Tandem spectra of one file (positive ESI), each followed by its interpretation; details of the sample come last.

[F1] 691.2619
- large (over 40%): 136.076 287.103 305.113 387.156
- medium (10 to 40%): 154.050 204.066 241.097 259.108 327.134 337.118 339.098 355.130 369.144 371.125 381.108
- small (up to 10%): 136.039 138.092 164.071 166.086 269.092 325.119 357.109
Ion formula probably C35H39N4O11+. Another ion of the same compound would help confirm this. RT = 3.5 min.
Peak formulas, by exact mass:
- 136.039 C7H6NO2+
- 136.076 C8H10NO+
- 138.092 C8H12NO+
- 154.050 C7H8NO3+
- 164.071 C9H10NO2+
- 166.086 C9H12NO2+
- 204.066 C11H10NO3+
- 241.097 C14H13N2O2+
- 259.108 C14H15N2O3+
- 269.092 C15H13N2O3+
- 287.103 C15H15N2O4+
- 305.113 C15H17N2O5+
- 325.119 C18H17N2O4+
- 327.134 C18H19N2O4+
- 337.118 C19H17N2O4+
- 339.098 C18H15N2O5+
- 355.130 C19H19N2O5+
- 357.109 C18H17N2O6+
- 369.144 C20H21N2O5+
- 371.125 C19H19N2O6+
- 381.108 C20H17N2O6+
- 387.156 C20H23N2O6+

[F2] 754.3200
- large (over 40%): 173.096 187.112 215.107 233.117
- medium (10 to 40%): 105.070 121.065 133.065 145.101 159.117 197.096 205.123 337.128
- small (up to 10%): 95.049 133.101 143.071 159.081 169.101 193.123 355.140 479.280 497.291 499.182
Fragments with one fitting formula: 169.101 C13H13+, 159.117 C12H15+, 145.101 C11H13+, 143.071 C7H11O3+, 133.101 C10H13+, 121.065 C8H9O+, 105.070 C8H9+, 95.049 C6H7O+. No confident formula. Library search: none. RT = 3.5 min

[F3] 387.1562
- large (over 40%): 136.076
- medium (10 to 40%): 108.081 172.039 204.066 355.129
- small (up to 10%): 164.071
Ion formula probably C20H23N2O6+. Another ion of the same compound would help confirm this. RT = 3.4 min.
Peak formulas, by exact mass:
- 108.081 C7H10N+
- 136.076 C8H10NO+
- 164.071 C9H10NO2+
- 172.039 C10H6NO2+
- 204.066 C11H10NO3+
- 355.129 C19H19N2O5+

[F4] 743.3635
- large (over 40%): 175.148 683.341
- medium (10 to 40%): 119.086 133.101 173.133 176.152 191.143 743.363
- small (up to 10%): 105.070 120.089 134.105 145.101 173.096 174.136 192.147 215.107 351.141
C38H56NaO13+; most likely C38H56O13 as [M+Na]+. No structure assigned. A better scan would help confirm this. RT = 3.5 min.
Chance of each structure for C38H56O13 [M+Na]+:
- Cucurbitacin B 2-O-beta-D-glucoside, CC(=O)OC(C)(C)C=CC(=O)C(C)(O)C1C(O)CC2(C)C3CC=C4C(CC(OC5OC(CO)C(O)C(O)C5O)C(=O)C4(C)C)C3(C)C(=O)CC12C: 0.30
- CC(=O)OC(C)(C)CCC(=O)C(C)(O)C1C(OC2OC(CO)C(O)C(O)C2O)CC2(C)C3CC=C4C(C=C(O)C(=O)C4(C)C)C3(C)C(=O)CC12C: 0.03
- none of these: 0.67
Peak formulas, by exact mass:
- 105.070 C8H9+
- 119.086 C9H11+
- 133.101 C10H13+
- 145.101 C11H13+
- 173.096 C12H13O+
- 173.133 C13H17+
- 175.148 C13H19+
- 191.143 C13H19O+
- 215.107 C14H15O2+
- 351.141 C16H24NaO7+
- 683.341 C36H52NaO11+
- 743.363 precursor

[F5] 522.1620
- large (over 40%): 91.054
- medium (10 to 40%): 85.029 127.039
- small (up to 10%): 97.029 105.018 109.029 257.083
Tentative formulas, best first: C24H28NO12+ 0.88. If right, neutral C24H24O12, [M+NH4]+. Assuming C24H28NO12+: fragment formulas: 127.039 C6H7O3+, 109.029 C6H5O2+, 105.018 C3H5O4+, 97.029 C5H5O2+, 91.054 C7H7+, 85.029 C4H5O2+. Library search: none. RT = 3.6 min

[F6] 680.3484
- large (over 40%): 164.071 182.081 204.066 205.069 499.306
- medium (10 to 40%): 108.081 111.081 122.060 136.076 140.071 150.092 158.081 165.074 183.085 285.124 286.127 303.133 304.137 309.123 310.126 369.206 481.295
Fragments with one fitting formula: 158.081 C7H12NO3+, 150.092 C9H12NO+, 140.071 C7H10NO2+, 136.076 C8H10NO+, 122.060 C7H8NO+, 111.081 C7H11O+, 108.081 C7H10N+. Possible markers: 136.076 (tyrosine immonium). No confident formula. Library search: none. RT = 3.4 min

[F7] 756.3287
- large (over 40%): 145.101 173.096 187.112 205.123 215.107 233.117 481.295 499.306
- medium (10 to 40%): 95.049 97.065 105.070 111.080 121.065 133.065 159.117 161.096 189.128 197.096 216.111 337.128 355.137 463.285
Tentative formulas, best first: C32H54NO19+ 0.88. If right, neutral C32H50O19, [M+NH4]+. Assuming C32H54NO19+: peaks explained: 499.306 C30H43O6+, 481.295 C30H41O5+, 463.285 C30H39O4+, 337.128 C17H21O7+, 233.117 C14H17O3+, 215.107 C14H15O2+, 205.123 C13H17O2+, 197.096 C14H13O+, 189.128 C13H17O+, 187.112 C13H15O+, 173.096 C12H13O+, 161.096 C11H13O+, 159.117 C12H15+, 145.101 C11H13+, 133.065 C9H9O+, 121.065 C8H9O+, 111.080 C7H11O+, 105.070 C8H9+, 97.065 C6H9O+, 95.049 C6H7O+. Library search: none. RT = 3.4 min

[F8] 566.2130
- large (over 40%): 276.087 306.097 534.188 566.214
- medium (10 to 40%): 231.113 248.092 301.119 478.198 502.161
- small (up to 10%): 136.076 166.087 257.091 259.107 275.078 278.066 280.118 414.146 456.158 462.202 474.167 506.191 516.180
Mass differences fit CH4O to 534.188. Fragments with one fitting formula: 136.076 C8H10NO+. Tentative formulas, best first: C29H32N3O9+ 0.13. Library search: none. RT = 3.4 min

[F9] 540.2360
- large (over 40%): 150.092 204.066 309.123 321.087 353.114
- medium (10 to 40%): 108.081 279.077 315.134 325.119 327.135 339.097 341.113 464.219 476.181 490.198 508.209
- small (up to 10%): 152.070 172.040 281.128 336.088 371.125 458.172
Mass differences fit CH4O to 508.209. Fragments with one fitting formula: 150.092 C9H12NO+, 108.081 C7H10N+. No confident formula. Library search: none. RT = 3.5 min

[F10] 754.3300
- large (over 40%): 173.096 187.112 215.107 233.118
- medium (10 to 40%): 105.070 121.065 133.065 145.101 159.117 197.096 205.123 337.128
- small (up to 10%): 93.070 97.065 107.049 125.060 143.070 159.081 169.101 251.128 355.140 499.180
Ion formula probably C36H52NO16+. RT = 3.5 min.
Peak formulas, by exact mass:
- 93.070 C7H9+
- 97.065 C6H9O+
- 105.070 C8H9+
- 107.049 C7H7O+
- 121.065 C8H9O+
- 125.060 C7H9O2+
- 133.065 C9H9O+
- 143.070 C7H11O3+
- 145.101 C11H13+
- 159.081 C11H11O+
- 159.117 C12H15+
- 169.101 C13H13+
- 173.096 C12H13O+
- 187.112 C13H15O+
- 197.096 C14H13O+
- 205.123 C13H17O2+
- 215.107 C14H15O2+
- 233.118 C14H17O3+
- 251.128 C14H19O4+
- 337.128 C17H21O7+
- 355.140 C17H23O8+
- 499.180 C23H31O12+

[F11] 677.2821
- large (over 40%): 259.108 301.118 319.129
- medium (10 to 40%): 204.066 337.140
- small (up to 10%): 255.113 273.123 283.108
Ion formula probably C35H41N4O10+. A better scan would help confirm this. RT = 3.4 min.
Peak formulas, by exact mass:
- 204.066 C11H10NO3+
- 255.113 C15H15N2O2+
- 259.108 C14H15N2O3+
- 273.123 C15H17N2O3+
- 283.108 C16H15N2O3+
- 301.118 C16H17N2O4+
- 319.129 C16H19N2O5+
- 337.140 C16H21N2O6+

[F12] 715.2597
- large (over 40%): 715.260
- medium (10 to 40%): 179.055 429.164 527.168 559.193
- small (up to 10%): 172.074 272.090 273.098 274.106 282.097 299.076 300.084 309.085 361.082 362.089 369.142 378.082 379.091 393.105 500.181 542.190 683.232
Ion formula probably C35H40N4NaO11+. RT = 3.4 min.
Peak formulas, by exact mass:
- 179.055 C6H11O6+
- 272.090 C13H15NNaO4+
- 274.106 C13H17NNaO4+
- 282.097 C13H16NO6+
- 300.084 C14H15NNaO5+
- 309.085 C15H14N2NaO4+
- 361.082 C20H13N2O5+
- 362.089 C21H13N3NaO2+
- 369.142 C18H22N2NaO5+
- 378.082 C17H16NO9+
- 379.091 C18H16N2NaO6+
- 542.190 C28H29N3NaO7+
- 683.232 C34H36N4NaO10+
- 715.260 precursor

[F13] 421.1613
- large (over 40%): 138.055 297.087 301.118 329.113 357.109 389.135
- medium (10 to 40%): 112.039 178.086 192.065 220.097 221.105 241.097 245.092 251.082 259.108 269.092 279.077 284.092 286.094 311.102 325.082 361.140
Reads as metal adduct ion. RT = 3.4 min

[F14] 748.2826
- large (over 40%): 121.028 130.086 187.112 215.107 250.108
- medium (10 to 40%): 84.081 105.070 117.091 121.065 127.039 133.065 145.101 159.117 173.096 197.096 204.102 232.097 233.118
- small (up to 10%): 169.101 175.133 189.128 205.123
Tentative formulas, best first: C36H46NO16+ 0.70. Assuming C36H46NO16+: main product ions: 250.108 C13H16NO4+, 233.118 C14H17O3+, 232.097 C13H14NO3+, 215.107 C14H15O2+, 205.123 C13H17O2+, 204.102 C12H14NO2+, 197.096 C14H13O+, 189.128 C13H17O+, 187.112 C13H15O+, 175.133 C9H19O3+, 173.096 C12H13O+, 169.101 C13H13+, 159.117 C12H15+, 145.101 C11H13+, 133.065 C9H9O+, 127.039 C6H7O3+, 121.065 C8H9O+, 121.028 C7H5O2+, 117.091 C6H13O2+, 105.070 C8H9+. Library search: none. RT = 3.5 min

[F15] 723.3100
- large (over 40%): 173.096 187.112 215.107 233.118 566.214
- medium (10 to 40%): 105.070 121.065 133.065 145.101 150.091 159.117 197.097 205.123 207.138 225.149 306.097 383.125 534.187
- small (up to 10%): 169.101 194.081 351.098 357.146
Fragments with one fitting formula: 169.101 C13H13+, 159.117 C12H15+, 150.091 C9H12NO+, 145.101 C11H13+, 121.065 C8H9O+, 105.070 C8H9+. No confident formula. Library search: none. RT = 3.6 min

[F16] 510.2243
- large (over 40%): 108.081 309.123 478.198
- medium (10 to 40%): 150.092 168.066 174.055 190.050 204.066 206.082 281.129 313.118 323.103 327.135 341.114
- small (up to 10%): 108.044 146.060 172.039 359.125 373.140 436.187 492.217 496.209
Ion formula probably C27H32N3O7+. RT = 3.5 min.
Peak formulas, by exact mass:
- 108.044 C6H6NO+
- 108.081 C7H10N+
- 146.060 C9H8NO+
- 150.092 C9H12NO+
- 168.066 C8H10NO3+
- 172.039 C10H6NO2+
- 174.055 C10H8NO2+
- 190.050 C10H8NO3+
- 204.066 C11H10NO3+
- 206.082 C11H12NO3+
- 281.129 C17H17N2O2+
- 309.123 C18H17N2O3+
- 313.118 C17H17N2O4+
- 323.103 C18H15N2O4+
- 327.135 C18H19N2O4+
- 341.114 C18H17N2O5+
- 359.125 C18H19N2O6+
- 373.140 C19H21N2O6+
- 436.187 C24H26N3O5+
- 478.198 C26H28N3O6+
- 496.209 C26H30N3O7+

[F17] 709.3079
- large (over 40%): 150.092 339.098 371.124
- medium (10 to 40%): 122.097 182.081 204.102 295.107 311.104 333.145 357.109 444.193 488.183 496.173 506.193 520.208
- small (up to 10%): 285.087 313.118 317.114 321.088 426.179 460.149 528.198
Fragments with one fitting formula: 150.092 C9H12NO+, 122.097 C8H12N+. No confident formula. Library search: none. RT = 3.6 min

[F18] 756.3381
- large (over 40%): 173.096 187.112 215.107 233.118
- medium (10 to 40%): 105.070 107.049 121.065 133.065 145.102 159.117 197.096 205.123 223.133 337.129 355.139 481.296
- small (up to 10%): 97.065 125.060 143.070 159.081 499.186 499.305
Fragments with one fitting formula: 159.117 C12H15+, 145.102 C11H13+, 143.070 C7H11O3+, 125.060 C7H9O2+, 121.065 C8H9O+, 107.049 C7H7O+, 105.070 C8H9+, 97.065 C6H9O+. Tentative formulas, best first: C43H50NO11+ 0.39. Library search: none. RT = 3.4 min

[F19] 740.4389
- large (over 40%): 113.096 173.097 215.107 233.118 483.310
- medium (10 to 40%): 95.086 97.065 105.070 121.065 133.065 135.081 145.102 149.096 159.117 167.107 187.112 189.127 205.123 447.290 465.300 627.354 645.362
Fragments with one fitting formula: 159.117 C12H15+, 149.096 C10H13O+, 145.102 C11H13+, 135.081 C9H11O+, 121.065 C8H9O+, 113.096 C7H13O+, 105.070 C8H9+, 97.065 C6H9O+, 95.086 C7H11+. Tentative formulas, best first: C42H62NO10+ 0.27. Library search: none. RT = 3.6 min

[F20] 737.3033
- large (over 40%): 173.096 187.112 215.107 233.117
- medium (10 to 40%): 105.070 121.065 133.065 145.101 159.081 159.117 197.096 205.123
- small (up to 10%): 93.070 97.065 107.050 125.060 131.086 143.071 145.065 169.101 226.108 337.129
Tentative formulas, best first: C36H49O16+ 0.86. If right, neutral C36H48O16, [M+H]+. Assuming C36H49O16+: fragment formulas: 337.129 C17H21O7+, 233.117 C14H17O3+, 215.107 C14H15O2+, 205.123 C13H17O2+, 197.096 C14H13O+, 187.112 C13H15O+, 173.096 C12H13O+, 169.101 C13H13+, 159.117 C12H15+, 159.081 C11H11O+, 145.101 C11H13+, 145.065 C10H9O+, 143.071 C7H11O3+, 133.065 C9H9O+, 131.086 C10H11+, 125.060 C7H9O2+, 121.065 C8H9O+, 107.050 C7H7O+, 105.070 C8H9+, 97.065 C6H9O+, 93.070 C7H9+. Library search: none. RT = 3.5 min

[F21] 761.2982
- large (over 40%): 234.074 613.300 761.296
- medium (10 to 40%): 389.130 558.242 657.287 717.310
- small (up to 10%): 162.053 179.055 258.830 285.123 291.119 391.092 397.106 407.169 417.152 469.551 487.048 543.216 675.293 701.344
C36H50NaO16+; most likely C36H50O16 as [M+Na]+. No structure assigned. A better scan would help confirm this. RT = 3.5 min.
Peak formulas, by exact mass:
- 179.055 C6H11O6+
- 407.169 C19H28NaO8+
- 417.152 C20H26NaO8+
- 487.048 C20H16NaO13+
- 558.242 C28H39NaO10+•
- 657.287 C33H46NaO12+
- 717.310 C35H50NaO14+
- 761.296 precursor

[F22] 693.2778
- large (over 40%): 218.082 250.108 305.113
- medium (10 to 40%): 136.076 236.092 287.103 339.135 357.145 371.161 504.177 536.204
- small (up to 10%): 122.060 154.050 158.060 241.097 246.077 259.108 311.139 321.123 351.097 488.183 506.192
Ion formula probably C35H41N4O11+. Another ion of the same compound would help confirm this. RT = 3.4 min.
Peak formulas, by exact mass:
- 122.060 C7H8NO+
- 136.076 C8H10NO+
- 154.050 C7H8NO3+
- 158.060 C10H8NO+
- 218.082 C12H12NO3+
- 236.092 C12H14NO4+
- 241.097 C14H13N2O2+
- 246.077 C13H12NO4+
- 250.108 C13H16NO4+
- 259.108 C14H15N2O3+
- 287.103 C15H15N2O4+
- 305.113 C15H17N2O5+
- 311.139 C18H19N2O3+
- 321.123 C19H17N2O3+
- 339.135 C19H19N2O4+
- 351.097 C19H15N2O5+
- 357.145 C19H21N2O5+
- 371.161 C20H23N2O5+
- 488.183 C27H26N3O6+
- 504.177 C27H26N3O7+
- 506.192 C27H28N3O7+
- 536.204 C28H30N3O8+

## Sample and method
Species: Cucumis melo
Mass spectrometer: q-exactive
Study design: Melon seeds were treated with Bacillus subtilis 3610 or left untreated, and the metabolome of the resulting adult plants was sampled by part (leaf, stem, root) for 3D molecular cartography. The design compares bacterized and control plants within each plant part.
Time: 45 days plant
Material: leaf
Treatment: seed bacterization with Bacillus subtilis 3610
Study: Bacterized plants 2 - control and 3610
MassIVE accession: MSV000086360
